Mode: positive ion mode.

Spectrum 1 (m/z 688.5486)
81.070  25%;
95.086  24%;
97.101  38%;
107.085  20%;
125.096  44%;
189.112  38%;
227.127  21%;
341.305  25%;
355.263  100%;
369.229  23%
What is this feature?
C42H74NO6+; most likely C42H70O6 as [M+NH4]+. No structure assigned. This scan alone may not settle the call. Estimated probability 0.82. RT = 374 s.
Assigned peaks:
m/z 81.070 C6H9+
m/z 95.086 C7H11+
m/z 97.101 C7H13+
m/z 107.085 C8H11+
m/z 189.112 C9H17O4+
m/z 227.127 C12H19O4+
m/z 341.305 C21H41O3+
m/z 355.263 C24H35O2+
m/z 369.229 C20H33O6+
Structure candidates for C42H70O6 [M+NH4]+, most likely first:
cholic acid-C18:2, CCCCCC=CCC=CCCCCCCCC(=O)OC1CCC2(C)C(C1)CC(O)C1C2CC(O)C2(C)C(C(C)CCC(=O)O)CCC12: 0.20
other: 0.80

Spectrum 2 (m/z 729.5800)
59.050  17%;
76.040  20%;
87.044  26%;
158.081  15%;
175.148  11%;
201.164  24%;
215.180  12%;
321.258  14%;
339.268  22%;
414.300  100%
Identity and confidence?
C44H77N2O6+; most likely C44H73NO6 as [M+NH4]+. No structure assigned. Estimated probability 0.77. RT = 381 s.
Assigned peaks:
m/z 59.050 C3H7O+
m/z 76.040 C2H6NO2+
m/z 87.044 C4H7O2+
m/z 158.081 C7H12NO3+
m/z 175.148 C13H19+
m/z 201.164 C15H21+
m/z 215.180 C16H23+
m/z 321.258 C24H33+
m/z 339.268 C24H35O+
m/z 414.300 C26H40NO3+
Structure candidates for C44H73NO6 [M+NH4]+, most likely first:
CCCCCC=CCC=CCCCCCCCC(=O)OC1CCC2(C)C(CCC3C2CC(O)C2(C)C(C(C)CCC(=O)NCC(=O)O)CCC32)C1: 0.21
CCCCCC=CCC=CCCCCCCCC(=O)OC1CCC2(C)C(C1)CC(O)C1C2CCC2(C)C(C(C)CCC(=O)NCC(=O)O)CCC12 (in silico): 0.06
other: 0.73

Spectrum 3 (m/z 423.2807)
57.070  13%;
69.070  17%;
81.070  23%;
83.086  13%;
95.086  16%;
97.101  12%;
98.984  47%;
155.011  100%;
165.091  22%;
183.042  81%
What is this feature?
By mass alone: 97.101 C7H13+, 95.086 C7H11+, 83.086 C6H11+, 81.070 C6H9+, 69.070 C5H9+, 57.070 C4H9+. No formula scored well. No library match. RT = 373 s

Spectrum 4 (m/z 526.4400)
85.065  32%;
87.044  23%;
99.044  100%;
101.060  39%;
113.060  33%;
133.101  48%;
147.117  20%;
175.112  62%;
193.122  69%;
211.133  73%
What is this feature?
By mass alone: 147.117 C11H15+, 87.044 C4H7O2+. No formula scored well. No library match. RT = 386 s

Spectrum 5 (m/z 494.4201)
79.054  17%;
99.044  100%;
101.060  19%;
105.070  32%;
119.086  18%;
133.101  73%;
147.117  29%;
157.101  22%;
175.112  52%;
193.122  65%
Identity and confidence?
C30H56NO4+; most likely C30H52O4 as [M+NH4]+. No structure assigned. Estimated probability 0.81. RT = 389 s.
Assigned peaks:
m/z 79.054 C6H7+
m/z 99.044 C5H7O2+
m/z 101.060 C5H9O2+
m/z 105.070 C8H9+
m/z 119.086 C9H11+
m/z 147.117 C11H15+
m/z 157.101 C12H13+
m/z 175.112 C12H15O+
m/z 193.122 C12H17O2+

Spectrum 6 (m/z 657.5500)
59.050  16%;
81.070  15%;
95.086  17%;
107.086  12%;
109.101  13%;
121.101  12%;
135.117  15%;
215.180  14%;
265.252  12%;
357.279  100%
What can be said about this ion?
Tentative composition C42H73O5+. This ion alone may not settle the call. Estimated probability 0.54. RT = 385 s.
Assigned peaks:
m/z 59.050 C3H7O+
m/z 81.070 C6H9+
m/z 95.086 C7H11+
m/z 107.086 C8H11+
m/z 109.101 C8H13+
m/z 215.180 C16H23+
m/z 265.252 C18H33O+
m/z 357.279 C24H37O2+

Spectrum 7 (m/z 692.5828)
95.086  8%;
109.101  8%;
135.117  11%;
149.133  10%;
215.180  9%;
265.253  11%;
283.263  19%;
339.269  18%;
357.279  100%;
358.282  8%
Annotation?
C42H78NO6+; most likely C42H74O6 as [M+NH4]+. No structure assigned. Estimated probability 0.78. RT = 395 s.
Assigned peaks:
m/z 95.086 C7H11+
m/z 109.101 C8H13+
m/z 149.133 C11H17+
m/z 215.180 C16H23+
m/z 265.253 C18H33O+
m/z 283.263 C18H35O2+
m/z 339.269 C24H35O+
m/z 357.279 C24H37O2+
Structure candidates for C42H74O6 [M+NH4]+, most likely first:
CCCCCCC(O)CCCCCCCCCCC(=O)OC1CCC2(C)C(C1)CC(O)C1C2CCC2(C)C(C(C)CCC(=O)O)CCC12 (in silico): 0.05
CCCCCCC(O)CCCCCCCCCCC(=O)OC1CCC2(C)C(CCC3C2CC(O)C2(C)C(C(C)CCC(=O)O)CCC32)C1 (in silico): 0.05
other: 0.90

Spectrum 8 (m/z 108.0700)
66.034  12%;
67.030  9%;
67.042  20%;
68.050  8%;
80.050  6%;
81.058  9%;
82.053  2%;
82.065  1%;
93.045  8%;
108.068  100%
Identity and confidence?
By mass alone: 93.045 C5H5N2+, 80.050 C5H6N+, 68.050 C4H6N+, 67.030 C3H3N2+, 66.034 C4H4N+. No formula scored well. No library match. RT = 389 s

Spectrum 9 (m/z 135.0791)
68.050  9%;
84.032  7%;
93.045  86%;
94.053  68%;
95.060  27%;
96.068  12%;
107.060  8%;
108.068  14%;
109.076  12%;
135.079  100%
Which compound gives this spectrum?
Neutral losses: HCN to 108.068. By mass alone: 107.060 C6H7N2+, 95.060 C5H7N2+, 93.045 C5H5N2+, 68.050 C4H6N+. No formula scored well. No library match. RT = 385 s

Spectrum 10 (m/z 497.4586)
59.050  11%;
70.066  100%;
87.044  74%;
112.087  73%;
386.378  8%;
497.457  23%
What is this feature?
By mass alone: 87.044 C4H7O2+, 70.066 C4H8N+, 59.050 C3H7O+. Commonly read as 70.066 (proline immonium), though other structures fit. No formula scored well. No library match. RT = 386 s

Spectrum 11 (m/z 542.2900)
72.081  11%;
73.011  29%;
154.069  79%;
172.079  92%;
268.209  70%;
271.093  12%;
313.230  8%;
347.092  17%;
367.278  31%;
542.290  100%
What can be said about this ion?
By mass alone: 72.081 C4H10N+. No formula scored well. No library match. RT = 384 s

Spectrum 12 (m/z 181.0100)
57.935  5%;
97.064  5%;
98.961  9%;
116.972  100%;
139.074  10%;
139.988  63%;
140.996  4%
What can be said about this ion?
Likely inorganic or metal-containing ion. This scan alone may not settle the call. Estimated probability 0.78. RT = 391 s

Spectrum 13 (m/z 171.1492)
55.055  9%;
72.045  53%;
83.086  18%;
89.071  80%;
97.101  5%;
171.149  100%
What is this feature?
C9H19N2O+; most likely C9H18N2O as [M+H]+. No structure assigned. Estimated probability 0.90. RT = 383 s.
Assigned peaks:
m/z 55.055 C4H7+ loss of C5H12N2O
m/z 72.045 C3H6NO+ loss of C6H13N
m/z 83.086 C6H11+ loss of C3H8N2O
m/z 89.071 C3H9N2O+ loss of C6H10
m/z 97.101 C7H13+ loss of C2H6N2O
m/z 171.149 precursor
Structure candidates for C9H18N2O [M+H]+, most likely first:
3-Cyclohexyl-1,1-dimethylurea, CN(C)C(=O)NC1CCCCC1: 0.28
other: 0.72

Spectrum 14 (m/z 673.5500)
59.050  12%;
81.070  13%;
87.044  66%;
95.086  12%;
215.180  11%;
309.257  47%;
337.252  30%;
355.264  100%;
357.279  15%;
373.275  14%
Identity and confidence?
By mass alone: 95.086 C7H11+, 87.044 C4H7O2+, 81.070 C6H9+, 59.050 C3H7O+. Formula candidates: C41H73N2O5+, score 0.11. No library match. RT = 375 s

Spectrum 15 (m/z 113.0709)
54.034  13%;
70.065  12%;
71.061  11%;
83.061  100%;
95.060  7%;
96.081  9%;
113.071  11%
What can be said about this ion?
C5H9N2O+; most likely C5H8N2O as [M+H]+. No structure assigned. Estimated probability 0.78. RT = 395 s.
Assigned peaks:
m/z 54.034 C3H4N+ loss of C2H5NO
m/z 70.065 C4H8N+ loss of HNCO
m/z 71.061 C3H7N2+ loss of C2H2O
m/z 83.061 C4H7N2+ loss of CH2O
m/z 95.060 C5H7N2+ loss of H2O
m/z 113.071 precursor

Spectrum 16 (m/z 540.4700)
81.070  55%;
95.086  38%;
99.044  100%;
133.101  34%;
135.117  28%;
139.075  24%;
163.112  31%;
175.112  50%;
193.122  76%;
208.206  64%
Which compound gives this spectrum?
By mass alone: 95.086 C7H11+, 81.070 C6H9+. No formula scored well. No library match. RT = 388 s

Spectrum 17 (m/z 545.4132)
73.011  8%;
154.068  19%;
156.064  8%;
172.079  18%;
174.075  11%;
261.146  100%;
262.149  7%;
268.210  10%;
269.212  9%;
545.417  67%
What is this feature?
Tentative composition C32H58NaO5+. This scan alone may not settle the call. Estimated probability 0.68. RT = 384 s.
Assigned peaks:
m/z 261.146 C14H22NaO3+
m/z 269.212 C16H29O3+
m/z 545.417 precursor

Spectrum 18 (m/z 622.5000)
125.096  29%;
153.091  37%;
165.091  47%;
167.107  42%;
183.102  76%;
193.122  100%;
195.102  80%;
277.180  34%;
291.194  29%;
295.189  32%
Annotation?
Formula candidates: C37H68NO6+, score 0.23. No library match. RT = 390 s

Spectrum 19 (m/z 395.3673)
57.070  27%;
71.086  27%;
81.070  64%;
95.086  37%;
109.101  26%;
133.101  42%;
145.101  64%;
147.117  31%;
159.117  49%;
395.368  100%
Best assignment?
C29H47+; most likely C29H50O2 as [M+H-2H2O]+. No structure assigned. Class: Steroids and steroid derivatives. Estimated probability 0.86. RT = 376 s.
Assigned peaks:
m/z 57.070 C4H9+
m/z 71.086 C5H11+
m/z 81.070 C6H9+
m/z 95.086 C7H11+
m/z 109.101 C8H13+
m/z 145.101 C11H13+
m/z 147.117 C11H15+
m/z 159.117 C12H15+
m/z 395.368 precursor

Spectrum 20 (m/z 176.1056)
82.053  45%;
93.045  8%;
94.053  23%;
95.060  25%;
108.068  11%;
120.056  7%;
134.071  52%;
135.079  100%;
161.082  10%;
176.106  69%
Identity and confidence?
Tentative composition C11H14NO+. This spectrum alone may not be enough to confirm it. RT = 387 s

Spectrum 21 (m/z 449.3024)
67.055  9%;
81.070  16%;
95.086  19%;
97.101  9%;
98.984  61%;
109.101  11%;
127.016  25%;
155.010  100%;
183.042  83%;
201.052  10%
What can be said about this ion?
Tentatively the lipid LPA O-20:2 (C23H45O6P, [M+H]+). Estimated probability 0.66. RT = 373 s.
Assigned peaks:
m/z 67.055 C5H7+
m/z 81.070 C6H9+
m/z 95.086 C7H11+
m/z 97.101 C7H13+
m/z 98.984 H4O4P+
m/z 109.101 C8H13+
m/z 127.016 C2H8O4P+
m/z 155.010 C3H8O5P+
m/z 183.042 C5H12O5P+
m/z 201.052 C5H14O6P+

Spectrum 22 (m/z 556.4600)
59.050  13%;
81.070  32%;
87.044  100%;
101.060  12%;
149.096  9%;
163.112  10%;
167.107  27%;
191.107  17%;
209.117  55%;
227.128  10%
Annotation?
C32H62NO6+; most likely C32H58O6 as [M+NH4]+. No structure assigned. Estimated probability 0.85. RT = 380 s.
Assigned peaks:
m/z 59.050 C3H7O+
m/z 81.070 C6H9+
m/z 87.044 C4H7O2+
m/z 101.060 C5H9O2+
m/z 149.096 C10H13O+
m/z 163.112 C11H15O+
m/z 167.107 C10H15O2+
m/z 191.107 C12H15O2+
m/z 209.117 C12H17O3+
m/z 227.128 C12H19O4+

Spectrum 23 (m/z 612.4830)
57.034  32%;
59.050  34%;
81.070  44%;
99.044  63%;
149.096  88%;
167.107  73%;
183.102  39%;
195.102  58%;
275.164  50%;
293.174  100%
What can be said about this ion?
Tentative composition C35H66NO7+. Estimated probability 0.58. RT = 382 s.
Assigned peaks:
m/z 57.034 C3H5O+
m/z 59.050 C3H7O+
m/z 81.070 C6H9+
m/z 99.044 C5H7O2+
m/z 149.096 C10H13O+
m/z 167.107 C10H15O2+
m/z 183.102 C10H15O3+
m/z 195.102 C11H15O3+
m/z 275.164 C17H23O3+
m/z 293.174 C17H25O4+

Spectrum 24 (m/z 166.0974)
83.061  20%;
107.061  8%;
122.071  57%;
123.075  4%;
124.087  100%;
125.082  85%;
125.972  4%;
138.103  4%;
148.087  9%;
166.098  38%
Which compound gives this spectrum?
C8H12N3O+; most likely C8H11N3O as [M+H]+. No structure assigned. Estimated probability 0.88. RT = 392 s.
Assigned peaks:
m/z 83.061 C4H7N2+ loss of C4H5NO
m/z 107.061 C6H7N2+ loss of C2H5NO
m/z 122.071 C6H8N3+ loss of C2H4O
m/z 124.087 C6H10N3+ loss of C2H2O
m/z 138.103 C7H12N3+ loss of CO
m/z 148.087 C8H10N3+ loss of H2O
m/z 166.098 precursor
Structure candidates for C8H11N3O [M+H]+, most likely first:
N-[(2-methylpyrimidin-4-yl)methyl]acetamide, CC(=O)NCc1ccnc(C)n1: 0.05
CC(=O)Cc1cnc(C)nc1N (in silico): 0.05
Cc1ncc(CCC=O)c(N)n1 (in silico): 0.03
other: 0.87

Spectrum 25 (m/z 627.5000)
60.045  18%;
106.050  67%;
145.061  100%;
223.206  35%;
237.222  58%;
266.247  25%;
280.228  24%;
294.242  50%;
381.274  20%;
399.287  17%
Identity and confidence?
C35H67N2O7+; most likely C35H66N2O7 as [M+H]+. No structure assigned. Class: Carboxylic acids and derivatives. Estimated probability 0.98. RT = 389 s.
Assigned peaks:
m/z 60.045 C2H6NO+
m/z 106.050 C3H8NO3+
m/z 145.061 C5H9N2O3+
m/z 223.206 C15H27O+
m/z 237.222 C16H29O+
m/z 266.247 C17H32NO+
m/z 280.228 C17H30NO2+
m/z 294.242 C18H32NO2+
m/z 381.274 C21H37N2O4+
m/z 399.287 C21H39N2O5+
Structure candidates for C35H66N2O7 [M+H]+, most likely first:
CCCCCCCCCCCCCCC(=O)OC(CCCCCCC)CCCCCCC(=O)NCC(=O)NC(CO)C(=O)O: 0.09
NAGlySer 14:0/16:0, CCCCCCCCCCCCCC(=O)OC(CCCCCCCC)CCCCCCC(=O)NCC(=O)NC(CO)C(=O)O: 0.05
CC(C)CCCCCCCCCCC(=O)OC(CCCCCCCCCCC(C)C)CC(=O)NCC(=O)NC(CO)C(=O)O (in silico): 0.03
other: 0.83

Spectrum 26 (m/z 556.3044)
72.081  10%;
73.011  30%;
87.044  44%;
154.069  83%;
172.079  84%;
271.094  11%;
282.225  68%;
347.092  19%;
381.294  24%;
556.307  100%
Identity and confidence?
By mass alone: 87.044 C4H7O2+, 72.081 C4H10N+. No formula scored well. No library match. RT = 390 s

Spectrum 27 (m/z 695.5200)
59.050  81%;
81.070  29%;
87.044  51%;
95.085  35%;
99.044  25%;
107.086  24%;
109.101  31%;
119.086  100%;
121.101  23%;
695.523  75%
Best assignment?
By mass alone: 119.086 C9H11+, 109.101 C8H13+, 107.086 C8H11+, 95.085 C7H11+, 87.044 C4H7O2+, 81.070 C6H9+, 59.050 C3H7O+. Formula candidates: C39H71N2O8+, score 0.12. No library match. RT = 379 s

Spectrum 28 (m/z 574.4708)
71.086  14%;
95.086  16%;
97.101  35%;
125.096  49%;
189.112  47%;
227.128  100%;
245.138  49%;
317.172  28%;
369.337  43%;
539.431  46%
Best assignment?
Tentative composition C32H64NO7+. RT = 373 s.
Assigned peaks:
m/z 71.086 C5H11+
m/z 95.086 C7H11+
m/z 97.101 C7H13+
m/z 189.112 C9H17O4+
m/z 227.128 C12H19O4+
m/z 245.138 C12H21O5+
m/z 369.337 C23H45O3+
m/z 539.431 C32H59O6+ loss of H2O + NH3

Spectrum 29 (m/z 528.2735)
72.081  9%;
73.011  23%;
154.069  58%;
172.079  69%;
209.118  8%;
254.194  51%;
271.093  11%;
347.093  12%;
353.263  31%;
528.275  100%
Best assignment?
By mass alone: 72.081 C4H10N+. No formula scored well. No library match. RT = 371 s

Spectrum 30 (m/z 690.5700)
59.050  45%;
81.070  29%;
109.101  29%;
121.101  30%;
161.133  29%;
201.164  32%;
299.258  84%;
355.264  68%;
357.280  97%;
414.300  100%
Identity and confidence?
Tentatively CCCCCCCCC=CCCCCCCCC(=O)OC1CCC2(C)C(C1)CC(O)C1C2CC(O)C2(C)C(C(C)CCC(=O)O)CCC12 or a related isomer (C42H72O6, [M+NH4]+). This scan alone may not settle the call. Estimated probability 0.59. RT = 384 s.
Assigned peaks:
m/z 59.050 C3H7O+
m/z 81.070 C6H9+
m/z 109.101 C8H13+
m/z 161.133 C12H17+
m/z 201.164 C15H21+
m/z 299.258 C18H35O3+
m/z 355.264 C24H35O2+
m/z 357.280 C24H37O2+
Structure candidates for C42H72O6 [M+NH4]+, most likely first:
CCCCCCCCC=CCCCCCCCC(=O)OC1CCC2(C)C(C1)CC(O)C1C2CC(O)C2(C)C(C(C)CCC(=O)O)CCC12: 0.15
other: 0.85

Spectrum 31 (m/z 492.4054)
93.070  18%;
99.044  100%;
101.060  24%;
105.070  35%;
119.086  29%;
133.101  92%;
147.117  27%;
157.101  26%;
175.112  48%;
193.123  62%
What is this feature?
Tentative composition C30H54NO4+. This ion alone may not settle the call. Estimated probability 0.56. RT = 372 s.
Assigned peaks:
m/z 93.070 C7H9+
m/z 99.044 C5H7O2+
m/z 101.060 C5H9O2+
m/z 105.070 C8H9+
m/z 119.086 C9H11+
m/z 147.117 C11H15+
m/z 157.101 C12H13+
m/z 175.112 C12H15O+
m/z 193.123 C12H17O2+

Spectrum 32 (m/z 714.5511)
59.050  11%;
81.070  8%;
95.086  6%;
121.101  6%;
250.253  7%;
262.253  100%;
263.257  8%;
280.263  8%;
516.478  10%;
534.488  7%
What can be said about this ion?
Tentatively the lipid HexCer 34:2;O3 (C40H75NO9, [M+H]+). Estimated probability 0.62. RT = 378 s.
Assigned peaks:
m/z 59.050 C3H7O+
m/z 81.070 C6H9+
m/z 95.086 C7H11+
m/z 250.253 C17H32N+
m/z 262.253 C18H32N+
m/z 280.263 C18H34NO+
m/z 516.478 C34H62NO2+ loss of C6H14O7
m/z 534.488 C34H64NO3+ loss of C6H12O6

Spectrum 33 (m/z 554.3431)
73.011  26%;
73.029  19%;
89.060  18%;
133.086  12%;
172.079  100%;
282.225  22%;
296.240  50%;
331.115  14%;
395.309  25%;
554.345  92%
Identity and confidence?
By mass alone: 89.060 C4H9O2+, 73.029 C3H5O2+. Commonly read as 89.060 (polyethylene glycol unit), though other structures fit. No formula scored well. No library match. RT = 383 s

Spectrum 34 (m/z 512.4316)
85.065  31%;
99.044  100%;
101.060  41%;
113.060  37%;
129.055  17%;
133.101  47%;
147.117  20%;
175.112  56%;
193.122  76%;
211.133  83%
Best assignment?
C30H58NO5+; most likely C30H54O5 as [M+NH4]+. No structure assigned. Estimated probability 0.78. RT = 375 s.
Assigned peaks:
m/z 85.065 C5H9O+
m/z 99.044 C5H7O2+
m/z 101.060 C5H9O2+
m/z 113.060 C6H9O2+
m/z 129.055 C6H9O3+
m/z 147.117 C11H15+
m/z 175.112 C12H15O+
m/z 193.122 C12H17O2+
m/z 211.133 C12H19O3+

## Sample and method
Source: Homo sapiens
Acquired on: Q Exactive
Run details: extract: ethanol-water (9:1); method: C18 positive ESI, Q Exactive; clinical group: healthy; material: feces
Study: Amerindians UrbanizationGradient
